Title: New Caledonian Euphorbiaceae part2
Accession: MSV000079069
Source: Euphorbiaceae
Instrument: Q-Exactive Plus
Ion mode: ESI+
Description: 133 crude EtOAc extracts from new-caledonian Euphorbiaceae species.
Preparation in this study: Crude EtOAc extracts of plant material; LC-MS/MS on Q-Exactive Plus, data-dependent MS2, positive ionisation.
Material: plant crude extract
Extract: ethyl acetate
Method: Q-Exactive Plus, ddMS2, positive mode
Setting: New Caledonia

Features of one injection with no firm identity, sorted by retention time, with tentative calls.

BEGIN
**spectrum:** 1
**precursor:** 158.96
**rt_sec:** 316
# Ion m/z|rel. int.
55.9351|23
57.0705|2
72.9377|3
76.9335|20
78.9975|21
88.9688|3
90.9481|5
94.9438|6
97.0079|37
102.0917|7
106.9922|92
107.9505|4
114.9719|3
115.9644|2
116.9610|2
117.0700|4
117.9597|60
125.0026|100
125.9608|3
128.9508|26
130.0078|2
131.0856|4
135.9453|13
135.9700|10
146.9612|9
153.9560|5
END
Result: Probably not a sample metabolite as such: calcium adduct ion, CaC4H2NO2Na+. Estimated probability 0.69.

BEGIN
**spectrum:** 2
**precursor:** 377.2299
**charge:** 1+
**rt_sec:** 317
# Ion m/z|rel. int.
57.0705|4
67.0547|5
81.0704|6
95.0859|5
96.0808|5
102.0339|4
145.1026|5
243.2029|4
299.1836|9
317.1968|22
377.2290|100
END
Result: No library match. Formula: undetermined. Low-mass fragments fit 102.0339 C7H4N+, 96.0808 C6H10N+, 95.0859 C7H11+, 81.0704 C6H9+, 67.0547 C5H7+, 57.0705 C4H9+.

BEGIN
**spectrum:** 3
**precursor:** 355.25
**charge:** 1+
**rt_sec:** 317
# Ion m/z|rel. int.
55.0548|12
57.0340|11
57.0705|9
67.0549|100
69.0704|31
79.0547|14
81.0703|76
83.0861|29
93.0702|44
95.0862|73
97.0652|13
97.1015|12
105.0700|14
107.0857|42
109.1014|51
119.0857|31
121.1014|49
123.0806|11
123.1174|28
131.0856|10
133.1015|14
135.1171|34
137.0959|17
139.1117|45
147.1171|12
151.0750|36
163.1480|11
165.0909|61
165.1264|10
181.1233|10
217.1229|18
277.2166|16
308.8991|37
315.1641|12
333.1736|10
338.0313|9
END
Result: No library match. Formula: undetermined. Low-mass fragments fit 163.1480 C12H19+, 147.1171 C11H15+, 139.1117 C9H15O+, 135.1171 C10H15+, 133.1015 C10H13+, 131.0856 C10H11+, 123.1174 C9H15+, 123.0806 C8H11O+, 119.0857 C9H11+, 109.1014 C8H13+, 107.0857 C8H11+, 105.0700 C8H9+, 97.1015 C7H13+, 97.0652 C6H9O+, 95.0862 C7H11+, 93.0702 C7H9+, 83.0861 C6H11+, 81.0703 C6H9+, 79.0547 C6H7+, 69.0704 C5H9+, 67.0549 C5H7+, 57.0705 C4H9+, 57.0340 C3H5O+, 55.0548 C4H7+.

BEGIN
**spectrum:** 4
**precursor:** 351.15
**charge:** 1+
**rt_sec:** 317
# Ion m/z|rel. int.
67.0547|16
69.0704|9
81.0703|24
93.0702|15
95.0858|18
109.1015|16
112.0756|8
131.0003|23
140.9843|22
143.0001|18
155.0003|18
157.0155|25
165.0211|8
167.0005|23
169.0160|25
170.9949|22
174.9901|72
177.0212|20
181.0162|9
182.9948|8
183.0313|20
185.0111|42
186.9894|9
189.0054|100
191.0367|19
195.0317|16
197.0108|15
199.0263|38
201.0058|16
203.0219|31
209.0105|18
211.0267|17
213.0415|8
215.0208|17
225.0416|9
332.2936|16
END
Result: Probably not a sample metabolite as such: nickel adduct ion, NiC15H33O3S+. Estimated probability 0.80.

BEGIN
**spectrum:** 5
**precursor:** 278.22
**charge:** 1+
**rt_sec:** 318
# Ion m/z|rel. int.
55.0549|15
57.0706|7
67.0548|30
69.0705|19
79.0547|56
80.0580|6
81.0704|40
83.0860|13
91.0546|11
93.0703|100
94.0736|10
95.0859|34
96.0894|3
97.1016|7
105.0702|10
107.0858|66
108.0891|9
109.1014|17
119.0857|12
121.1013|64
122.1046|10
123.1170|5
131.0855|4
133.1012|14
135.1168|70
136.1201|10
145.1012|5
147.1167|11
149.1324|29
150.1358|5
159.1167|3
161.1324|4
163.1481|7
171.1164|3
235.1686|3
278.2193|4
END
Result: Ion formula probably C18H29O2+. The selected precursor is its M+1 isotope peak. Estimated probability 0.78.

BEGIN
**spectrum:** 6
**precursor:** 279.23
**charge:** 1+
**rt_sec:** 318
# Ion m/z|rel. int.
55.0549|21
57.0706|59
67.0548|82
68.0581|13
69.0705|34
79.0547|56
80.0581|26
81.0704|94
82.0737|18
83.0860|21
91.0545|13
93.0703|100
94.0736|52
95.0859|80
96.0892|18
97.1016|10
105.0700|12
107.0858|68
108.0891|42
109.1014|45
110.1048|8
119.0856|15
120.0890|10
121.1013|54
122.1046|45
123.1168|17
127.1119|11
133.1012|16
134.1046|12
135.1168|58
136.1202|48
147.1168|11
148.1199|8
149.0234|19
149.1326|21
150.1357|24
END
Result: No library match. Formula: undetermined. Low-mass fragments fit 149.1326 C11H17+, 147.1168 C11H15+, 135.1168 C10H15+, 133.1012 C10H13+, 127.1119 C8H15O+, 123.1168 C9H15+, 119.0856 C9H11+, 105.0700 C8H9+, 97.1016 C7H13+, 83.0860 C6H11+, 79.0547 C6H7+, 69.0705 C5H9+, 67.0548 C5H7+, 57.0706 C4H9+, 55.0549 C4H7+.

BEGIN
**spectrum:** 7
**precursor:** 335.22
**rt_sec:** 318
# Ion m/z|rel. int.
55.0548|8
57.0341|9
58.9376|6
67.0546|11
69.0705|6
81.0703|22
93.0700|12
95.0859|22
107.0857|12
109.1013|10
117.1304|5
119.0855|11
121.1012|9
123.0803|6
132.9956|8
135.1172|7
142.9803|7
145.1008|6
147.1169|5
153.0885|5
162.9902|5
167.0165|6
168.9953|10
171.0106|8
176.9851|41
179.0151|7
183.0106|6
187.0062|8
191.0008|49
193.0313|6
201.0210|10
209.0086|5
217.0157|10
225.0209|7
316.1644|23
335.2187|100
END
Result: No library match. Formula: undetermined. Low-mass fragments fit 147.1169 C11H15+, 145.1008 C11H13+, 135.1172 C10H15+, 119.0855 C9H11+, 109.1013 C8H13+, 107.0857 C8H11+, 95.0859 C7H11+, 93.0700 C7H9+, 81.0703 C6H9+, 69.0705 C5H9+, 67.0546 C5H7+, 57.0341 C3H5O+, 55.0548 C4H7+.

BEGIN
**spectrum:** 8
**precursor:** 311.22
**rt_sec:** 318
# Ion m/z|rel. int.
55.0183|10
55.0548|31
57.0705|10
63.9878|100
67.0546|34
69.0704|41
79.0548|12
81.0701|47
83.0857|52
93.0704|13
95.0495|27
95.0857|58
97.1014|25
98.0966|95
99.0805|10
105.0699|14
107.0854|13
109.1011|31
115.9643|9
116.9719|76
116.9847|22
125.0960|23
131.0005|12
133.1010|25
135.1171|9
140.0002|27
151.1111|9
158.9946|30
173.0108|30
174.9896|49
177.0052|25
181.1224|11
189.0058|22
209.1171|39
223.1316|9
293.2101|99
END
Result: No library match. Formula: undetermined. Low-mass fragments fit 135.1171 C10H15+, 133.1010 C10H13+, 125.0960 C8H13O+, 109.1011 C8H13+, 107.0854 C8H11+, 105.0699 C8H9+, 99.0805 C6H11O+, 98.0966 C6H12N+, 97.1014 C7H13+, 95.0857 C7H11+, 95.0495 C6H7O+, 93.0704 C7H9+, 83.0857 C6H11+, 81.0701 C6H9+, 79.0548 C6H7+, 69.0704 C5H9+, 67.0546 C5H7+, 57.0705 C4H9+, 55.0548 C4H7+, 55.0183 C3H3O+.

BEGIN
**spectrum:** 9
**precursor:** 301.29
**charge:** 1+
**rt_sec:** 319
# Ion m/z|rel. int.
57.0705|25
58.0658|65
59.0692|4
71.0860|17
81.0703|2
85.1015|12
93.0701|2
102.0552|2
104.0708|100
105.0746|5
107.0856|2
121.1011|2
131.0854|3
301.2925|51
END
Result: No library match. Formula: undetermined. Low-mass fragments fit 85.1015 C6H13+, 71.0860 C5H11+, 58.0658 C3H8N+, 57.0705 C4H9+.

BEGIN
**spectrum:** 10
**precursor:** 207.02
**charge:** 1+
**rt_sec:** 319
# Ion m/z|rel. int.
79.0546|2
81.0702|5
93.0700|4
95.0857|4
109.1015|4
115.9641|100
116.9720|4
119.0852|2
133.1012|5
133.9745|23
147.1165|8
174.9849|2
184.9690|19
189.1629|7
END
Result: Reads as inorganic or metal-containing ion. This scan alone may not settle the call. Estimated probability 0.78.

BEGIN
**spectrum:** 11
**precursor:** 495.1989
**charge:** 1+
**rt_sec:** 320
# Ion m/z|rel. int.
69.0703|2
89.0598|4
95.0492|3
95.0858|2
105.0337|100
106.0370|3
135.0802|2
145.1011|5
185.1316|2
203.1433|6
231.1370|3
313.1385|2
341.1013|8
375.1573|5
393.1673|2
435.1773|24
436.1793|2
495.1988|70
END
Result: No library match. Formula: undetermined. Low-mass fragments fit 145.1011 C11H13+.

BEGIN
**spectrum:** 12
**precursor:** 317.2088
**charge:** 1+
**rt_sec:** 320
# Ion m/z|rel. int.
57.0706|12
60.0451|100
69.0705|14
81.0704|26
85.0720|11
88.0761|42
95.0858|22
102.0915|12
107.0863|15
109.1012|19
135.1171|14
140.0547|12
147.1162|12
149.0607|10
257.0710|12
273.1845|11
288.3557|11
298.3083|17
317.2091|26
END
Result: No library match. Formula: undetermined. Low-mass fragments fit 135.1171 C10H15+, 109.1012 C8H13+, 107.0863 C8H11+, 102.0915 C5H12NO+, 95.0858 C7H11+, 88.0761 C4H10NO+, 81.0704 C6H9+, 69.0705 C5H9+, 60.0451 C2H6NO+, 57.0706 C4H9+.

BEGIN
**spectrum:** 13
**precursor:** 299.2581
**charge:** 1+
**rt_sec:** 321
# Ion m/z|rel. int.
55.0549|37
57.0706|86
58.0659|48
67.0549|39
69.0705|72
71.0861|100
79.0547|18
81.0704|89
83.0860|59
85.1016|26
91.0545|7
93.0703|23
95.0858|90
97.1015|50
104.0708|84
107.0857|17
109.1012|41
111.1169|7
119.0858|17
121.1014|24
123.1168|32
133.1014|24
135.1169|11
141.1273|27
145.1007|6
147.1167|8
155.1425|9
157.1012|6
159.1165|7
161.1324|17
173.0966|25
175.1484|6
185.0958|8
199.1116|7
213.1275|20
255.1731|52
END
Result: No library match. Formula: undetermined. Low-mass fragments fit 123.1168 C9H15+, 111.1169 C8H15+, 109.1012 C8H13+, 97.1015 C7H13+, 95.0858 C7H11+, 93.0703 C7H9+, 91.0545 C7H7+, 85.1016 C6H13+, 83.0860 C6H11+, 81.0704 C6H9+, 79.0547 C6H7+, 71.0861 C5H11+, 69.0705 C5H9+, 67.0549 C5H7+, 58.0659 C3H8N+, 57.0706 C4H9+, 55.0549 C4H7+.

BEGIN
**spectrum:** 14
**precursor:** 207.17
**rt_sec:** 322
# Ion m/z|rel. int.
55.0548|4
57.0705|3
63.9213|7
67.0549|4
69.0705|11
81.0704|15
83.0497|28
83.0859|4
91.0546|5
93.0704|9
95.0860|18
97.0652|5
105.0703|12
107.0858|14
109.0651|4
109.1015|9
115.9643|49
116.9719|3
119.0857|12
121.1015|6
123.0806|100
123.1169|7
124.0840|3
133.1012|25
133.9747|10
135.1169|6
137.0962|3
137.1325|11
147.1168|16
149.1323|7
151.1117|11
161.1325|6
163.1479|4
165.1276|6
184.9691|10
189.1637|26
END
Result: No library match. Formula: undetermined.

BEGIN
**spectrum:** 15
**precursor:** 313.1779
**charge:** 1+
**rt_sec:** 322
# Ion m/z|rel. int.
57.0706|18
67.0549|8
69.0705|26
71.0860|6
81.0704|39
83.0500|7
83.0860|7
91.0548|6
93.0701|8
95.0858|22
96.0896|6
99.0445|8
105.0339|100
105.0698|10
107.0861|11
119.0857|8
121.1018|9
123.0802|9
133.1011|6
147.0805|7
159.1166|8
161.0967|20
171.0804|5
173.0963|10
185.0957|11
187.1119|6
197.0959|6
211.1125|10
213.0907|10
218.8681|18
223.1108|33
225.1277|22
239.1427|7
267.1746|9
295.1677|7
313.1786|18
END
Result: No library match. Formula: undetermined. Low-mass fragments fit 159.1166 C12H15+, 133.1011 C10H13+, 119.0857 C9H11+, 107.0861 C8H11+, 105.0698 C8H9+, 99.0445 C5H7O2+, 95.0858 C7H11+, 93.0701 C7H9+, 91.0548 C7H7+, 83.0860 C6H11+, 83.0500 C5H7O+, 81.0704 C6H9+, 71.0860 C5H11+, 69.0705 C5H9+, 67.0549 C5H7+, 57.0706 C4H9+.
